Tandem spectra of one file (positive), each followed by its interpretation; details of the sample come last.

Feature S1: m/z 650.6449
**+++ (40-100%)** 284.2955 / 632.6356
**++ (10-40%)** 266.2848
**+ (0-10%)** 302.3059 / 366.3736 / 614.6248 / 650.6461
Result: A weak lead: Cer 42:1;O2, C42H83NO3, [M+H]+. Estimated probability 0.67. Observed at 24.8 min.
Annotated peaks: 650.6461 = C42H84NO3+ (precursor); 632.6356 = C42H82NO2+; 614.6248 = C42H80NO+; 302.3059 = C18H40NO2+; 284.2955 = C18H38NO+; 266.2848 = C18H36N+

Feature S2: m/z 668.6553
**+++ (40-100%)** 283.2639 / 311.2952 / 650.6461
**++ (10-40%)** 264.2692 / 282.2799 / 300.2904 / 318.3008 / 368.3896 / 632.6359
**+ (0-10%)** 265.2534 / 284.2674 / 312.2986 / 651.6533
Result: Probably Cer 42:0;O3, C42H85NO4, as [M+H]+. Estimated probability 0.75. Observed at 24.9 min.
Annotated peaks: 650.6461 = C42H84NO3+; 632.6359 = C42H82NO2+; 368.3896 = C24H50NO+; 318.3008 = C18H40NO3+; 311.2952 = C20H39O2+; 300.2904 = C18H38NO2+; 283.2639 = C18H35O2+; 282.2799 = C18H36NO+; 265.2534 = C18H33O+; 264.2692 = C18H34N+

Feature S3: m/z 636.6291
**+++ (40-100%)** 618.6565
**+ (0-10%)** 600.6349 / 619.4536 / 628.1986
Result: Ion formula probably C41H82NO3+. This ion alone may not settle the call. Some main peaks are unassigned, so the spectrum may be mixed. Observed at 24.9 min.

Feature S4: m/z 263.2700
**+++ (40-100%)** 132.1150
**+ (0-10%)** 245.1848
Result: Ion formula probably C14H35N2O2+. A better scan would help confirm this. Estimated probability 0.73. Observed at 25.0 min.

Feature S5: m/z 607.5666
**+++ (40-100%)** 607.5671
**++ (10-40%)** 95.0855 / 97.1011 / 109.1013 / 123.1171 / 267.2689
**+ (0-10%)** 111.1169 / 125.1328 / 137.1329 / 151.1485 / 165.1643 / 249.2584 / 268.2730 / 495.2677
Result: Composition C39H75O4+; not identified further. Class: Glycerolipids. Estimated probability 1.00. Observed at 25.1 min.
Annotated peaks: 607.5671 = C39H75O4+ (precursor); 267.2689 = C18H35O+; 249.2584 = C18H33+; 165.1643 = C12H21+; 151.1485 = C11H19+; 137.1329 = C10H17+; 125.1328 = C9H17+; 123.1171 = C9H15+; 111.1169 = C8H15+; 109.1013 = C8H13+; 97.1011 = C7H13+; 95.0855 = C7H11+

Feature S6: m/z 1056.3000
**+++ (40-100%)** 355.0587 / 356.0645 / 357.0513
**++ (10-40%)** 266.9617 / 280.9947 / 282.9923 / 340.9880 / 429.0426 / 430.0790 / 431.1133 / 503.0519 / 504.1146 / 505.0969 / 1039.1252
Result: Reads as siloxane background ion. A better scan would help confirm this. Estimated probability 0.93. Observed at 25.1 min.

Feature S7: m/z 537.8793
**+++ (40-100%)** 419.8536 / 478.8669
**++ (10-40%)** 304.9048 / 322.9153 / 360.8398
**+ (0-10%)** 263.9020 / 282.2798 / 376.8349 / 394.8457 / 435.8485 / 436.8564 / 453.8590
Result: Reads as inorganic or metal-containing ion. Estimated probability 0.80. Observed at 25.1 min.

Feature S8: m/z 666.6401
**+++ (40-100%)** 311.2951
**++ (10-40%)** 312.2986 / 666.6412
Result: Ion formula probably C42H84NO4+. Estimated probability 0.64. Observed at 25.3 min.
Annotated peaks: 666.6412 = C42H84NO4+ (precursor); 311.2951 = C20H39O2+
Candidates for C42H84NO4 [M]+, with the chance of each: dimethylbis[2-(octadecanoyloxy)ethyl]azanium, CCCCCCCCCCCCCCCCCC(=O)OCC[N+](C)(C)CCOC(=O)CCCCCCCCCCCCCCCCC (0.30); other (0.70)

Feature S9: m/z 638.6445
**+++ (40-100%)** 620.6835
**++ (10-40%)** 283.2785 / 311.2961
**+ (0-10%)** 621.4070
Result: Ion formula probably C41H84NO3+. Some main peaks are unassigned, so the spectrum may be mixed. Observed at 25.3 min.

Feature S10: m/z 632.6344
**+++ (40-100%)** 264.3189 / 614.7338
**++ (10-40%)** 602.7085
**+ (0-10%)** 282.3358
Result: Ion formula probably C42H82NO2+. A better scan would help confirm this. Some main peaks are unassigned, so the spectrum may be mixed. Observed at 25.4 min.

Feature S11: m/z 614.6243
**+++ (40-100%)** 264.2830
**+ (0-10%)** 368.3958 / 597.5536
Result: Ion formula probably C42H80NO+. A better scan would help confirm this. Estimated probability 0.80. Observed at 25.4 min.

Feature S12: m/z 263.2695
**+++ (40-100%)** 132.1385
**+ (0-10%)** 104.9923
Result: Ion formula probably C14H35N2O2+. Estimated probability 0.74. Observed at 25.4 min.
Annotated peaks: 132.1385 = C7H18NO+

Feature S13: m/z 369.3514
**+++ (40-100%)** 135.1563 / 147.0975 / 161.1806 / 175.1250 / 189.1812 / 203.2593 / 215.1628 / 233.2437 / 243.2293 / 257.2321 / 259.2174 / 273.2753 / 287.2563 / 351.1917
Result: Composition C27H45+; not identified further. A better scan would help confirm this. Some main peaks are unassigned, so the spectrum may be mixed. Observed at 25.5 min.

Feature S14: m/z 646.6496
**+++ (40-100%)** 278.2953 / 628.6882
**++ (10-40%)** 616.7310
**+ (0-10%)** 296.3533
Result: Composition C43H84NO2+; not identified further. A better scan would help confirm this. Some main peaks are unassigned, so the spectrum may be mixed. Observed at 25.5 min.

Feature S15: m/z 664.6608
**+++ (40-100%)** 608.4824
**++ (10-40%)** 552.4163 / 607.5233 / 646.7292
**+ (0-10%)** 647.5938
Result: Ion formula probably C43H86NO3+. A better scan would help confirm this. Some main peaks are unassigned, so the spectrum may be mixed. Observed at 25.6 min.

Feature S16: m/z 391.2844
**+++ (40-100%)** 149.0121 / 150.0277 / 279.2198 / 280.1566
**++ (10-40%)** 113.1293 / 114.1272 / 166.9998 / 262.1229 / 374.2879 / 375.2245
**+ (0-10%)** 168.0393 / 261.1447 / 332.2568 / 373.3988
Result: Ion formula probably C24H39O4+. A better scan would help confirm this. Some main peaks are unassigned, so the spectrum may be mixed. Observed at 25.6 min.

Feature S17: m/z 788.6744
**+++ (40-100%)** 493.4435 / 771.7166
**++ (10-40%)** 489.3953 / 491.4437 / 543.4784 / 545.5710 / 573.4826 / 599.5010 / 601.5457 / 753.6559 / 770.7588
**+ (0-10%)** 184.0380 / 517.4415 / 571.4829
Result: Ion formula probably C49H90NO6+. Observed at 25.7 min.

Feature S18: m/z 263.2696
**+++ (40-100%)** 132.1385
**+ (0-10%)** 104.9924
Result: Ion formula probably C14H35N2O2+. Estimated probability 0.74. Observed at 25.8 min.
Annotated peaks: 132.1385 = C7H18NO+

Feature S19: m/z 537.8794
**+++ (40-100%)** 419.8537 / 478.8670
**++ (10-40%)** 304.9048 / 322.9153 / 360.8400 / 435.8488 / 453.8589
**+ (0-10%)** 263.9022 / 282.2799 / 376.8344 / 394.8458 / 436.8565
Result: Reads as inorganic or metal-containing ion. Estimated probability 0.80. Observed at 25.8 min.

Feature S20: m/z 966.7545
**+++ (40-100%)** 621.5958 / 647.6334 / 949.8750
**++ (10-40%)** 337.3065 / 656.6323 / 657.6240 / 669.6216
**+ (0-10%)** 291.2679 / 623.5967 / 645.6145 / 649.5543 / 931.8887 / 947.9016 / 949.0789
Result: Ion formula probably C63H100NO6+. Observed at 25.9 min.
Annotated peaks: 647.6334 = C43H83O3+; 623.5967 = C40H79O4+; 621.5958 = C44H77O+

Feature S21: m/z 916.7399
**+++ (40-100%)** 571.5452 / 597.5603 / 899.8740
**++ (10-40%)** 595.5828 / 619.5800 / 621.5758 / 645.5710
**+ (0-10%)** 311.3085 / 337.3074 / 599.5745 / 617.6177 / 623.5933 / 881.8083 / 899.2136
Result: Ion formula probably C59H98NO6+. Estimated probability 0.55. Observed at 26.0 min.
Annotated peaks: 645.5710 = C41H75NO4+•; 619.5800 = C44H75O+; 599.5745 = C41H75O2+; 597.5603 = C41H73O2+; 595.5828 = C42H75O+; 571.5452 = C39H71O2+

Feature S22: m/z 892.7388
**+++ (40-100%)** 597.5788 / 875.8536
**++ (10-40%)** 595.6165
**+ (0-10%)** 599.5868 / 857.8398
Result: Ion formula probably C57H98NO6+. Some main peaks are unassigned, so the spectrum may be mixed. Observed at 26.0 min.

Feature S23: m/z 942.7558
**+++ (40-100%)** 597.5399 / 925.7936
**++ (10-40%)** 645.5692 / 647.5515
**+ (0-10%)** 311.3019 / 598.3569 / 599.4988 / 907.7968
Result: Ion formula probably C61H100NO6+. Observed at 26.1 min.
Annotated peaks: 647.5515 = C40H73NO5+•; 645.5692 = C41H75NO4+•; 597.5399 = C44H69+

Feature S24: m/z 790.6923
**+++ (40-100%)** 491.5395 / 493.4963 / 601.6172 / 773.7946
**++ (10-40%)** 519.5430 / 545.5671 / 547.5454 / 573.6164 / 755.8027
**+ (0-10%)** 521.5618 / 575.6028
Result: Composition C49H92NO6+; not identified further. Class: Glycerolipids. A better scan would help confirm this. Estimated probability 0.95. Observed at 26.1 min.
Annotated peaks: 547.5454 = C37H71O2+; 545.5671 = C38H73O+; 493.4963 = C33H65O2+

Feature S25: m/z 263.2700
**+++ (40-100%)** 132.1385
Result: Ion formula probably C14H35N2O2+. Estimated probability 0.74. Observed at 26.2 min.
Annotated peaks: 132.1385 = C7H18NO+

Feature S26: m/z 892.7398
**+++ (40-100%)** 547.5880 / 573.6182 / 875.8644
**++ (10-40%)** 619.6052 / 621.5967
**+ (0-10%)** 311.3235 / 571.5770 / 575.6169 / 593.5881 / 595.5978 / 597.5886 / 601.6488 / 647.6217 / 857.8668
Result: Ion formula probably C57H98NO6+. Observed at 26.4 min.

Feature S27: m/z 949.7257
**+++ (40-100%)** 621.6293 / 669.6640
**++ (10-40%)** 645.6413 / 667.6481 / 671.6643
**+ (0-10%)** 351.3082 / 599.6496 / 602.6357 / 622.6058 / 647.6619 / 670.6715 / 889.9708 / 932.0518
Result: Likely formula C61H98O6 ([M+Na]+, ion C61H98NaO6+). Class: Glycerolipids. A better scan would help confirm this. Estimated probability 0.87. Observed at 26.6 min.
Annotated peaks: 671.6643 = C44H88NaO2+

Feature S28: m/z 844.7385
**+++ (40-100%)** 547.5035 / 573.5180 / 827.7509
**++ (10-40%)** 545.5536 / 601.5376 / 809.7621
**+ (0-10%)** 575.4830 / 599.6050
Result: Ion formula probably C53H98NO6+. Some main peaks are unassigned, so the spectrum may be mixed. Observed at 26.7 min.

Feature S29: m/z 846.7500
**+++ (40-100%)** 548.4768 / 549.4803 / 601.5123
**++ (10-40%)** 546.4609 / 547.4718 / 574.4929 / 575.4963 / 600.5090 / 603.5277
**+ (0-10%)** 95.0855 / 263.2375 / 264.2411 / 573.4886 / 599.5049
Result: Ion formula probably C53H98NO6+. What was isolated is the M+2 isotope of that ion. Observed at 26.7 min.

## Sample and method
Sample origin: Homo sapiens
MS platform: LTQ Velos ETD
Study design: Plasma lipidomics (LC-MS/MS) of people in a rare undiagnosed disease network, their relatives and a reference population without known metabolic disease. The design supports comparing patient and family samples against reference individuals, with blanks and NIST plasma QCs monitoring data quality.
Run details: clinical group: reference population, no known metabolic disease; material: blood plasma; method: LC-MS/MS lipidomics positive mode
Study: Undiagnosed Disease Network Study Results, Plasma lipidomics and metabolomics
